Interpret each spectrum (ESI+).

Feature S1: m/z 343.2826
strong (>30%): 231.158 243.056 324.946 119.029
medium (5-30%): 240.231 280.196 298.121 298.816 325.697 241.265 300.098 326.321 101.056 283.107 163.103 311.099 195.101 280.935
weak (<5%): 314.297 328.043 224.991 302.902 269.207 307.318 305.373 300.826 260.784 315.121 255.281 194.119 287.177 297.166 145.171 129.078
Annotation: Best ion formula, uncertain: C20H39O4+. Much of the strong signal is not assigned to this ion. tR 36 s.

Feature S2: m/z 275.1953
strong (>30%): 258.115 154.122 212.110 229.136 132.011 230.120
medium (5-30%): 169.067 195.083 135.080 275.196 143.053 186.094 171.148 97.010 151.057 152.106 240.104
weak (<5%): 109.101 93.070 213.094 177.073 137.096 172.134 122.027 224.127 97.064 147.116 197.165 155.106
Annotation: Best ion formula, uncertain: C13H27N2O4+. A better scan would help confirm this. tR 176 s.

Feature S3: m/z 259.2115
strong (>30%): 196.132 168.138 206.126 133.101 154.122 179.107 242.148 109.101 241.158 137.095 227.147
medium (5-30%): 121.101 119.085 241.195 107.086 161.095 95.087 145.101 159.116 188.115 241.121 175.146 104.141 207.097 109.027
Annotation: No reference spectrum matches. No formula scored well. tR 192 s.

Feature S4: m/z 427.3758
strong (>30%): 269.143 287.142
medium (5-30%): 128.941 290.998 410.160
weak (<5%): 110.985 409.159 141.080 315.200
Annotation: Composition C26H51O4+; not identified further. A better scan would help confirm this. Much of the strong signal is not assigned to this ion. tR 221 s.

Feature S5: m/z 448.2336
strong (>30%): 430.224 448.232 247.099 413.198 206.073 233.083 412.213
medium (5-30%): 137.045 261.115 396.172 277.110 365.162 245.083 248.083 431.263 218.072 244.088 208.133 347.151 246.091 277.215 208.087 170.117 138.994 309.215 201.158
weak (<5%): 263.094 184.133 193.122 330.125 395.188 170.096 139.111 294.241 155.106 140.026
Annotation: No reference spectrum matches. Tentative formulas, best first: C21H38NO7S+ (83% of fragment height). Losses from the precursor: H2O to 430.224, H2O + NH3 to 413.198, 2 H2O to 412.213. Low-mass fragments fit 170.117 C9H16NO2+, 137.045 C5H5N4O+. tR 315 s.

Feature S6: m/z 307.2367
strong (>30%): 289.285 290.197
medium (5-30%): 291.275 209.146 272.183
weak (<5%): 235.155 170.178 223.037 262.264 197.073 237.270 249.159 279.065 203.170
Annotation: Composition C18H31N2O2+; not identified further. A better scan would help confirm this. Much of the strong signal is not assigned to this ion. tR 336 s.

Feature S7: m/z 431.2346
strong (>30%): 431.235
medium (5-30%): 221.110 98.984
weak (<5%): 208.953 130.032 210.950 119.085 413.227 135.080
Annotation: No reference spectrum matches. No formula scored well. tR 347 s.

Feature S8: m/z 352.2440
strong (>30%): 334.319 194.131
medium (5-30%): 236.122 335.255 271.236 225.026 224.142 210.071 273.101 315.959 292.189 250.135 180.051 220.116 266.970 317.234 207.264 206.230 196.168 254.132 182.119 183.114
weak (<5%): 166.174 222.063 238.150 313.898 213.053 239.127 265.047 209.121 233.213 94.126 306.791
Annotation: Composition C18H35NNaO4+; not identified further. This ion alone may not settle the call. tR 424 s.

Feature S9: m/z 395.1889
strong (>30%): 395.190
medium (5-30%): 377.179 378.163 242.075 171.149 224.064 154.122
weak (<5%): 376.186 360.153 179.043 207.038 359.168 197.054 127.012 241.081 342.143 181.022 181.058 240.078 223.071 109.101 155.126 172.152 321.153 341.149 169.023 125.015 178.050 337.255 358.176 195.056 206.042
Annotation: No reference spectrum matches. Tentative formulas, best first: C16H28N4NaO6+ (89% of fragment height). Losses from the precursor: NH3 to 378.163, H2O to 377.179, H2O + NH3 to 360.153. Low-mass fragments fit 171.149 C9H19N2O+, 154.122 C9H16NO+. tR 434 s.

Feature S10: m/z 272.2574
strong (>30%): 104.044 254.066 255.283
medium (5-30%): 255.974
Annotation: Composition C16H34NO2+; not identified further. tR 501 s.

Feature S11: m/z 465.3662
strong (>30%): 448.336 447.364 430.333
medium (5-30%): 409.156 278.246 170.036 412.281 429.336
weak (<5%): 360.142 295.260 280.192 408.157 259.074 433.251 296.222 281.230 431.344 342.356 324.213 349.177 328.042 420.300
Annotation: Best ion formula, uncertain: C27H49N2O4+. tR 559 s.

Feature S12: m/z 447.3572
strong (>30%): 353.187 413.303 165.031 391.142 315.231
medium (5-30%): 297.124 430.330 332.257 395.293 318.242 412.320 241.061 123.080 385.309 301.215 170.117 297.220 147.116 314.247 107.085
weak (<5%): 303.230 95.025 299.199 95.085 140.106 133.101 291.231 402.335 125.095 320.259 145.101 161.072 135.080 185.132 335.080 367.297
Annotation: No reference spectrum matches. No formula scored well. Low-mass fragments fit 147.116 C11H15+, 123.080 C8H11O+, 107.085 C8H11+. tR 586 s.

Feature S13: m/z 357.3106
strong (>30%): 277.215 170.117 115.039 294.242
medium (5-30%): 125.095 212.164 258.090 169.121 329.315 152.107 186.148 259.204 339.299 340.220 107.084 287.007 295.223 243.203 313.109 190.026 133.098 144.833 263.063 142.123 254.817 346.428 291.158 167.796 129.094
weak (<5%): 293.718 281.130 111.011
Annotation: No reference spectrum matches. Tentative formulas, best first: C20H41N2O3+ (58% of fragment height). The first would be C20H40N2O3 as [M+H]+. Assuming C20H41N2O3+: assigned ions: 339.299 C20H39N2O2+, 329.315 C19H41N2O2+, 294.242 C18H32NO2+, 212.164 C12H22NO2+, 186.148 C10H20NO2+, 170.117 C9H16NO2+, 169.121 C10H17O2+, 152.107 C9H14NO+, 125.095 C8H13O+, 115.039 C5H7O3+, 107.084 C8H11+. tR 631 s.

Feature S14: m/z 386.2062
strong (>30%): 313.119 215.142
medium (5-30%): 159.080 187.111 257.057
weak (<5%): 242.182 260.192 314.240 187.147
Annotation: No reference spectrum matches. Tentative formulas, best first: C19H33NO5P+ (77% of fragment height). tR 760 s.

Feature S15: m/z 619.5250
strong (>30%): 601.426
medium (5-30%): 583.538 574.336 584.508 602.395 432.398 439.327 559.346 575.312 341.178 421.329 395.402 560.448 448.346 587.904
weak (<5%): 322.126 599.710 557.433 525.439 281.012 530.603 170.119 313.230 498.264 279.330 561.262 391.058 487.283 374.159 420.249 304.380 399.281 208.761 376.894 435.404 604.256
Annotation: Best ion formula, uncertain: C39H71O5+. A better scan would help confirm this. tR 767 s.

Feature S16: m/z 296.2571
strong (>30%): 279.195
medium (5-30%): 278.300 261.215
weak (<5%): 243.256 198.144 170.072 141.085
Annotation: Composition C18H34NO2+; not identified further. A better scan would help confirm this. Much of the strong signal is not assigned to this ion. tR 768 s.

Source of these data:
Species: Mus musculus
MS platform: LTQ Orbitrap Velos
Preparation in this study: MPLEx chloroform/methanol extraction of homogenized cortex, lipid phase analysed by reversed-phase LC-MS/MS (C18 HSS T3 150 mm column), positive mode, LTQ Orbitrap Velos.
Strain: C57BL/6J
Material: brain cortex
Method: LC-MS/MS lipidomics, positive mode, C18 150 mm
Treatment: wild-type West Nile virus
Time: 4 days
Extract: MPLEx chloroform/methanol, lipid phase
Title: Mouse cortex lipidome response to West Nile Virus
Accession: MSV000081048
